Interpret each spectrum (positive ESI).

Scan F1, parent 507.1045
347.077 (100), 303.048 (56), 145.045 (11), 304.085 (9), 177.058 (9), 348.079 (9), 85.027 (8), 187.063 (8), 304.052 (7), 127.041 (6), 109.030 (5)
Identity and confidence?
[M+H]+ of C23H22O13; a weak lead is Quercetin-3-O-glucosyl-6''-acetate, CC(=O)OCC1OC(Oc2c(-c3ccc(O)c(O)c3)oc3cc(O)cc(O)c3c2=O)C(O)C(O)C1O or something close to it. Eluted at 398 s.
Candidates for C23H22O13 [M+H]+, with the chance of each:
- Quercetin-3-O-glucosyl-6''-acetate, CC(=O)OCC1OC(Oc2c(-c3ccc(O)c(O)c3)oc3cc(O)cc(O)c3c2=O)C(O)C(O)C1O 0.24
- none of these 0.76
Peak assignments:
- 85.027 C4H5O2+
- 109.030 C6H5O2+
- 303.048 C15H11O7+
- 347.077 C17H15O8+

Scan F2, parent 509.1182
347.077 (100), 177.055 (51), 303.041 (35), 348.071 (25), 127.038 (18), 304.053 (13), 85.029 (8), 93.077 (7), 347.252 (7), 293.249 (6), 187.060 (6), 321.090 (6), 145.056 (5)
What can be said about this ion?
[M+H]+ of C23H22O13; a weak lead is Quercetin-3-O-glucosyl-6''-acetate, CC(=O)OCC1OC(Oc2c(-c3ccc(O)c(O)c3)oc3cc(O)cc(O)c3c2=O)C(O)C(O)C1O or something close to it. What was isolated is the M+2 isotope of that ion. Eluted at 399 s.

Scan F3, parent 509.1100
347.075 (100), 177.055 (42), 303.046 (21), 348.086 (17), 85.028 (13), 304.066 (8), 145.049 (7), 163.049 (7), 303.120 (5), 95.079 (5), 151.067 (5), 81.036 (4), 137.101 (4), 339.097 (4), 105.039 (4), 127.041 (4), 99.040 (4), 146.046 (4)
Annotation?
Best ion formula, uncertain: C23H23O13+. What was isolated is the M+2 isotope of that ion. Eluted at 398 s.

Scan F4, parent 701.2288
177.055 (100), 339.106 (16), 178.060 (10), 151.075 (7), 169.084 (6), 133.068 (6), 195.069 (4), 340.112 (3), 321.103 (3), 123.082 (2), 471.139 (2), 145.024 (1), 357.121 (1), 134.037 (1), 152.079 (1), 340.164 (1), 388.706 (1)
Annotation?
Best ion formula, uncertain: C31H41O18+. Eluted at 569 s.
Peak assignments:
- 151.075 C9H11O2+
- 169.084 C9H13O3+
- 177.055 C10H9O3+
- 339.106 C16H19O8+

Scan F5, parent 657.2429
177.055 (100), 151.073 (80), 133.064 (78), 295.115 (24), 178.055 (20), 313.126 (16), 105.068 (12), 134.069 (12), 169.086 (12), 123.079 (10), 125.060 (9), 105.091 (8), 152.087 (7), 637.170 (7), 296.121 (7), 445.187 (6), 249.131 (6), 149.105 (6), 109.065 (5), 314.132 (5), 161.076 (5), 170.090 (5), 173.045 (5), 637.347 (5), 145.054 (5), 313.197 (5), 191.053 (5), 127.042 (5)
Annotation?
Likely formula C30H40O16 ([M+H]+, ion C30H41O16+). Eluted at 431 s.
Peak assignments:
- 105.068 C8H9+
- 105.091 C5H13O2+
- 109.065 C7H9O+
- 123.079 C8H11O+
- 125.060 C7H9O2+
- 133.064 C9H9O+
- 169.086 C9H13O3+
- 173.045 C7H9O5+
- 177.055 C10H9O3+
- 191.053 C7H11O6+
- 249.131 C11H21O6+
- 313.126 C15H21O7+
- 313.197 C24H25+

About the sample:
Species: Eremophila arbuscula
Instrument: micrOTOF-Q II
Sample: phylogenetic clade: h; material: leaf extract; setting: eremean
Study: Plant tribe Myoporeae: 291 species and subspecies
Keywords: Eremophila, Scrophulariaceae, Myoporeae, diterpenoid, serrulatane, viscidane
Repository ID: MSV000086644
